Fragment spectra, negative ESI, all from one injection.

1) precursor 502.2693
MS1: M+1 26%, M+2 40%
strong (>30%): 227.200 [C14H27O2-]
medium (5-30%): 168.043 224.067 228.203 279.232
weak (<5%): 152.994 229.207 242.079 277.214
-> Likely the lipid LPC 14:0 (C22H46NO7P, [M+Cl]-). RT 8.4 min. CE 38.

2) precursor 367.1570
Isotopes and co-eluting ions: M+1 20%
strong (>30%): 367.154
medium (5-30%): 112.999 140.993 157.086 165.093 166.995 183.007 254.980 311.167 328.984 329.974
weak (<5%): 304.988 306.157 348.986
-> Formula: undetermined. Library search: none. RT 8.6 min. CE 27.

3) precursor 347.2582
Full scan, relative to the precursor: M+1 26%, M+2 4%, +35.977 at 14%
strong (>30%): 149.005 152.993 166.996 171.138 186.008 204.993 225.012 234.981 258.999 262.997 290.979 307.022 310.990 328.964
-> Ion formula probably C22H35O3-. This scan alone may not settle the call. Some main peaks are unassigned, so the spectrum may be mixed. RT 8.9 min. CE 25.

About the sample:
Source: Homo sapiens
Acquired on: Agilent 6550 QTOF
Preparation in this study: Chloroform-methanol (2:1) extraction split into aqueous and organic fractions, reconstituted in methanol-water with reserpine internal standard; HILIC and RPLC on Agilent 6550 Q-TOF, positive and negative ionization.
Method: RPLC negative mode
Clinical group: unexplained infertility
Material: follicular fluid
This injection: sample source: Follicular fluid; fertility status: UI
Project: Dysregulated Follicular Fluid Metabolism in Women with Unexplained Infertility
